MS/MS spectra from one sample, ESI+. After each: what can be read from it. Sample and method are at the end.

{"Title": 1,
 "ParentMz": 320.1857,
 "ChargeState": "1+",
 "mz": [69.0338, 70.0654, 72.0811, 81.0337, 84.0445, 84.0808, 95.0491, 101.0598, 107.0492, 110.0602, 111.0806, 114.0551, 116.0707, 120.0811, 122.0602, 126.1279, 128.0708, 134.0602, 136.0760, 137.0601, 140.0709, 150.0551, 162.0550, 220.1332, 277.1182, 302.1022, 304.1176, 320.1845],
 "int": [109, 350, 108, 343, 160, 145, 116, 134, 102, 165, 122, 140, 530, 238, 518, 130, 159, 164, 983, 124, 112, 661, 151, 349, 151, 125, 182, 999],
 "label": ["C4H5O+", "C4H8N+", "C4H10N+", "C5H5O+", "C4H6NO+", "C5H10N+", "C6H7O+", "C5H9O2+", "C7H7O+", "C6H8NO+", "C7H11O+", "C5H8NO2+", "C5H10NO2+", "C8H10N+", "C7H8NO+", "C8H16N+", "C6H10NO2+", "C8H8NO+", "C8H10NO+", "C8H9O2+", "C7H10NO2+", "C8H8NO2+", "C9H8NO2+", "C13H18NO2+", "", "", "", "C18H26NO4+ precursor"]}
Result: C18H26NO4+; most likely C18H25NO4 as [M+H]+. No structure assigned. RT 2.5 min.

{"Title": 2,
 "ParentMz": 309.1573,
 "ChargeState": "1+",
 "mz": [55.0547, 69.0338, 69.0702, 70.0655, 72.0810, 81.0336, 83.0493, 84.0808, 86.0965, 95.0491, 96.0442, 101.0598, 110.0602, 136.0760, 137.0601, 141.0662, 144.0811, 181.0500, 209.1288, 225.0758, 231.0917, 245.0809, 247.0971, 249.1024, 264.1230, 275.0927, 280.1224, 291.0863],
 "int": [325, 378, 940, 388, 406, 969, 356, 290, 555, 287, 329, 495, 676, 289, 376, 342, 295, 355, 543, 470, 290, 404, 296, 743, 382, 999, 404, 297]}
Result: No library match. No confident formula. By mass alone: 144.0811 C10H10N+, 141.0662 C6H9N2O2+, 137.0601 C8H9O2+, 136.0760 C8H10NO+, 110.0602 C6H8NO+, 101.0598 C5H9O2+, 96.0442 C5H6NO+, 95.0491 C6H7O+, 86.0965 C5H12N+, 84.0808 C5H10N+, 83.0493 C5H7O+, 81.0336 C5H5O+, 72.0810 C4H10N+, 70.0655 C4H8N+, 69.0702 C5H9+, 69.0338 C4H5O+, 55.0547 C4H7+. Possible markers: 136.0760 (tyrosine immonium), 86.0965 (leucine or isoleucine immonium), 84.0808 (lysine or pipecolate immonium). RT 2.7 min.

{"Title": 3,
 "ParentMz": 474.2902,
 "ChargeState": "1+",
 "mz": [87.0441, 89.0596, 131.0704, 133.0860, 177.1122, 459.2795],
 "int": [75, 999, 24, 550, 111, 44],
 "label": ["C4H7O2+", "C4H9O2+", "", "C6H13O3+", "C8H17O4+", ""]}
Result: C20H44NO11+; most likely C20H40O11 as [M+NH4]+. No structure assigned. RT 2.6 min.
Chance of each structure for C20H40O11 [M+NH4]+: O=C(O)CCCOCCOCCOCCOCCOCCOCCOCCOCCO (in silico), p=7%; COC(=O)CCOCCOCCOCCOCCOCCOCCOCCOCCO, p=6%; none of these, p=87%

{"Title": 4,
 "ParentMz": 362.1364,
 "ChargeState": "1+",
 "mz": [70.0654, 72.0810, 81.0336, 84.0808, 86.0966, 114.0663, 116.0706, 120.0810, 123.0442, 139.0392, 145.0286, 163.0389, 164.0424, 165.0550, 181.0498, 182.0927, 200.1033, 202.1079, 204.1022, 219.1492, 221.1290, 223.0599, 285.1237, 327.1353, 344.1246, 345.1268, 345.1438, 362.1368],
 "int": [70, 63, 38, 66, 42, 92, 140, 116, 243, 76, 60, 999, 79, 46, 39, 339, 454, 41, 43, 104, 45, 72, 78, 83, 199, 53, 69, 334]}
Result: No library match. No confident formula. By mass alone: 139.0392 C7H7O3+, 123.0442 C7H7O2+, 120.0810 C8H10N+, 116.0706 C5H10NO2+, 114.0663 C4H8N3O+, 84.0808 C5H10N+, 72.0810 C4H10N+, 70.0654 C4H8N+. RT 2.4 min.

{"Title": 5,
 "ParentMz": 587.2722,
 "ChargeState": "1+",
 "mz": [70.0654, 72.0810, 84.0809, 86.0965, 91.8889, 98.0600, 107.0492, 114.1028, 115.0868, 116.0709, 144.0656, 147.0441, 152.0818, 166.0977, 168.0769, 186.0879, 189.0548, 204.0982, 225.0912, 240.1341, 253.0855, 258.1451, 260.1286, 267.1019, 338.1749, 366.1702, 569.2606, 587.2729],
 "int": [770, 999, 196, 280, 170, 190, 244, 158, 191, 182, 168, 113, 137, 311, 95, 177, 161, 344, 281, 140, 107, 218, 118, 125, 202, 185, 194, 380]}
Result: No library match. No confident formula. By mass alone: 168.0769 C7H10N3O2+, 166.0977 C8H12N3O+, 152.0818 C7H10N3O+, 144.0656 C6H10NO3+, 116.0709 C5H10NO2+, 115.0868 C5H11N2O+, 114.1028 C5H12N3+, 107.0492 C7H7O+, 98.0600 C5H8NO+, 86.0965 C5H12N+, 84.0809 C5H10N+, 72.0810 C4H10N+, 70.0654 C4H8N+. Possible markers: 86.0965 (leucine or isoleucine immonium), 84.0809 (lysine or pipecolate immonium), 70.0654 (proline immonium). RT 2.6 min.

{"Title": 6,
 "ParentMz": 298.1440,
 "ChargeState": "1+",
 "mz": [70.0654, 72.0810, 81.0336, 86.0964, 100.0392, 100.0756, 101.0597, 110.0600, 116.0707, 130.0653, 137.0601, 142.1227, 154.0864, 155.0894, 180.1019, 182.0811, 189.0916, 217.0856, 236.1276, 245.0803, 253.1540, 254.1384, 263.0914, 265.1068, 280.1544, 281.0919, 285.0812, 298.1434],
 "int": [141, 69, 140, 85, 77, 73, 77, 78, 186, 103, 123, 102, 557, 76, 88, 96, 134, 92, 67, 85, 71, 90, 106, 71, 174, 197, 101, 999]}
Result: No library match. No confident formula. By mass alone: 154.0864 C8H12NO2+, 142.1227 C8H16NO+, 137.0601 C8H9O2+, 130.0653 C9H8N+, 116.0707 C5H10NO2+, 110.0600 C6H8NO+, 101.0597 C5H9O2+, 100.0756 C5H10NO+, 100.0392 C4H6NO2+, 86.0964 C5H12N+, 81.0336 C5H5O+, 72.0810 C4H10N+, 70.0654 C4H8N+. Possible markers: 130.0653 (indole methylene), 86.0964 (leucine or isoleucine immonium), 70.0654 (proline immonium). RT 2.7 min.

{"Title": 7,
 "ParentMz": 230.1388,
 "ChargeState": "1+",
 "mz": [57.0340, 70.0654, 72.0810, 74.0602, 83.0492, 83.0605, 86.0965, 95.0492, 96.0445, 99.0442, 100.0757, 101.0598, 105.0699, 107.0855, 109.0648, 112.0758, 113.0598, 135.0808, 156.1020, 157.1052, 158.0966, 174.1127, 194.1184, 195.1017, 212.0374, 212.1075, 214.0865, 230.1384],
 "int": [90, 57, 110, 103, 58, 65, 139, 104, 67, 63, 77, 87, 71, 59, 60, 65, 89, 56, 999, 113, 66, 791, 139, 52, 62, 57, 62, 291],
 "label": ["C3H5O+", "C4H8N+", "C4H10N+", "C3H8NO+", "C5H7O+", "", "C5H12N+", "C6H7O+", "C5H6NO+", "C5H7O2+", "C5H10NO+", "C5H9O2+", "C8H9+", "C8H11+", "C7H9O+", "C6H10NO+", "C6H9O2+", "C9H11O+", "C8H14NO2+", "", "C11H12N+", "C8H16NO3+", "C11H16NO2+", "C11H15O3+", "", "", "", "C11H20NO4+ precursor"]}
Result: C11H20NO4+; most likely C11H19NO4 as [M+H]+. No structure assigned. RT 2.2 min.

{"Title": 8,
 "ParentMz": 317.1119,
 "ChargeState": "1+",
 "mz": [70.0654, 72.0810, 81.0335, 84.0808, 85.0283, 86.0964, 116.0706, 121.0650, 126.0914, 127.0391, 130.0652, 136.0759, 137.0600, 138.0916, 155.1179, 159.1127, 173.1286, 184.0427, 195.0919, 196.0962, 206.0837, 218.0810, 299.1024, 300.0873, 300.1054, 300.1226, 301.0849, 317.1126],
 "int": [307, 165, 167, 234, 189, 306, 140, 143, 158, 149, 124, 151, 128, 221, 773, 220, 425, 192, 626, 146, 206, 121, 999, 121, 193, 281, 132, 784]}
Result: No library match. Tentative formulas, best first: C16H17N2O5+ (score 0.83, explains 83%). Top candidate: [M+H]+ of C16H16N2O5. Under C16H17N2O5+: peaks explained: 300.0873 C16H14NO5+, 299.1024 C16H15N2O4+, 218.0810 C12H12NO3+, 195.0919 C13H11N2+, 138.0916 C8H12NO+, 137.0600 C8H9O2+, 136.0759 C8H10NO+, 130.0652 C9H8N+, 127.0391 C6H7O3+, 126.0914 C7H12NO+, 121.0650 C8H9O+, 116.0706 C5H10NO2+, 85.0283 C4H5O2+, 84.0808 C5H10N+, 81.0335 C5H5O+, 72.0810 C4H10N+, 70.0654 C4H8N+. Losses from the precursor: H2O to 299.1024. RT 2.2 min.

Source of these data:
Sample origin: Homo sapiens
Mass spectrometer: Q Exactive
Sample metadata: material: stool; clinical group: schizophrenia; method: positive mode, Q Exactive
Title: Schizophrenia and aging study
